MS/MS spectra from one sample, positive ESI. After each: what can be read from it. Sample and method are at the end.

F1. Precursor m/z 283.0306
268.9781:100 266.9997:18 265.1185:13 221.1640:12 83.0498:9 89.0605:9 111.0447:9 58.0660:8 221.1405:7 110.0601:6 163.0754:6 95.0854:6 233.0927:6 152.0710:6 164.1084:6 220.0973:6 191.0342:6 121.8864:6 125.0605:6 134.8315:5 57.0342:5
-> Likely inorganic or metal-containing ion. A better scan would help confirm this. Retention time: 1.3 min.

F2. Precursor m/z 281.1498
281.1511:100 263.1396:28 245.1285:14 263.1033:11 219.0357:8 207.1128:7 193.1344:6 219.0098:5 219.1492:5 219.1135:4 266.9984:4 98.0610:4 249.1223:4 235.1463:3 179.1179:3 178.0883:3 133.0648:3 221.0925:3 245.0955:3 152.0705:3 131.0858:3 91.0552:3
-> Precursor loses H2O to 263.1396, 2 H2O to 245.1285. C14H21N2O4+; most likely C14H20N2O4 as [M+H]+. No structure assigned. Retention time: 1.3 min.

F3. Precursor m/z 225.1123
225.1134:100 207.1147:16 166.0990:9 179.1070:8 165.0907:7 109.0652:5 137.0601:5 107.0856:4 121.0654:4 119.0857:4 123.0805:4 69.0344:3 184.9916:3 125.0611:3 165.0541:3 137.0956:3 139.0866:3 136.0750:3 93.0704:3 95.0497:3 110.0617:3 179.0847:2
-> Precursor loses CH2O2 to 179.1070, C2H4O2 to 165.0907, C5H8O4 to 93.0704. Fragments: 179.1070 C11H15O2+, 165.0907 C10H13O2+, 137.0601 C8H9O2+, 109.0652 C7H9O+. Ion formula C12H17O4+; adduct and structure open. Retention time: 1.3 min.
Candidates for C12H16O4 [M+H]+, with the chance of each: CC(=O)OC1CC2C(=O)C(=O)C1(C)C2(C)C, p=0.06; 2-(2-methoxy-4-propylphenoxy)acetic acid, CCCc1ccc(OCC(=O)O)c(OC)c1, p=0.04; something else, p=0.90

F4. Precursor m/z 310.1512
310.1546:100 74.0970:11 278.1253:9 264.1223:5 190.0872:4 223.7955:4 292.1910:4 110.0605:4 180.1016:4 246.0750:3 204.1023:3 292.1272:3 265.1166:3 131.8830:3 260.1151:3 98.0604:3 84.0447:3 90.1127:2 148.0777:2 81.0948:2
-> Precursor loses CH4O to 278.1253. By mass alone: 110.0605 C6H8NO+, 98.0604 C5H8NO+, 84.0447 C4H6NO+, 74.0970 C4H12N+. No confident formula. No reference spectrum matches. Retention time: 1.4 min.

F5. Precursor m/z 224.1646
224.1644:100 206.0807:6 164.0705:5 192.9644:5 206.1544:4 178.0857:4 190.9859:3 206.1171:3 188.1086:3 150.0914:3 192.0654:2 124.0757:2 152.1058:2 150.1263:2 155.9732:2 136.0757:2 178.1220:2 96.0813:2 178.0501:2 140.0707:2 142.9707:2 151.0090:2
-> Precursor loses H2O to 206.1544. Fragment formulas: 206.1544 C13H20NO+, 150.0914 C9H12NO+, 124.0757 C7H10NO+. Best ion formula, uncertain: C13H22NO2+. Retention time: 1.4 min.

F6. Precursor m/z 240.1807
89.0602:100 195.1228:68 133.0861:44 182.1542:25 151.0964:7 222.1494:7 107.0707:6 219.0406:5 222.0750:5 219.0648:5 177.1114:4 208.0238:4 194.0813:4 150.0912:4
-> Precursor loses C2H7N to 195.1228. Fragments: 195.1228 C8H19O5+, 151.0964 C6H15O4+, 107.0707 C4H11O3+, 89.0602 C4H9O2+. Best ion formula, uncertain: C10H26NO5+. Retention time: 1.4 min.
Candidates for C10H22O5 [M+NH4]+, with the chance of each: 3,6,9,12-Tetraoxatetradecan-1-ol, CCOCCOCCOCCOCCO, p=0.23; something else, p=0.77

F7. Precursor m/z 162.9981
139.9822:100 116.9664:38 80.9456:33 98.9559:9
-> Likely inorganic or metal-containing ion. Retention time: 1.4 min.

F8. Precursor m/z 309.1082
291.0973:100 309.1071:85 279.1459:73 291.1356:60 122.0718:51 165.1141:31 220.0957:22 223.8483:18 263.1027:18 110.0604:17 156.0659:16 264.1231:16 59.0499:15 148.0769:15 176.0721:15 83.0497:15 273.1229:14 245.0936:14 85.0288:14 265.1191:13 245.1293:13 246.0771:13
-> Precursor loses H2O to 291.0973, CO2 to 265.1191, CH2O2 to 263.1027, CH2O2 + H2O to 245.0936. Fragment formulas: 263.1027 C13H15N2O4+, 156.0659 C7H10NO3+, 110.0604 C6H8NO+. C14H17N2O6+; most likely C14H16N2O6 as [M+H]+. No structure assigned. Retention time: 1.3 min.

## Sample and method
Source given for the study: environmental samples
MS platform: Q Exactive HF
Preparation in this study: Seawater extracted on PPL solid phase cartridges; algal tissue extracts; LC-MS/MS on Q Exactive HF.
Extract: PPL solid phase extraction
Setting: kelp forest site 1
Material: seawater dissolved organic matter
Water position: Mid_water
Project: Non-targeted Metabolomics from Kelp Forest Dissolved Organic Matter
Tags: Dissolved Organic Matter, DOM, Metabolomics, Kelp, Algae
